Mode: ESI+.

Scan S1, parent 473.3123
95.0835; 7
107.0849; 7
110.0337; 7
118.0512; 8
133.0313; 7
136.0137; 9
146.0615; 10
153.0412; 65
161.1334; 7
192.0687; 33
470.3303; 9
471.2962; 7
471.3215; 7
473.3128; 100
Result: Tentative composition C26H41N4O4+. (p = 0.53). Elutes at 449 s.
Peak formulas, by exact mass: 473.3128 C26H41N4O4+ (precursor) | 192.0687 C13H8N2+• | 153.0412 C5H5N4O2+ | 107.0849 C8H11+
Candidates for C26H40N4O4 [M+H]+, with the chance of each: 0.14 COCC12CCC(C)(O)CC1CCC1C3CCC(C(=O)Cn4ncc(C(N)=O)n4)C3(C)CCC12 | 0.86 other

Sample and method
Organism: Homo sapiens
Instrument: maXis
Study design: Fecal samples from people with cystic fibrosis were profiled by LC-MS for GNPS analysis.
Material: feces
Clinical group: cystic fibrosis
Project: CF Fecal study
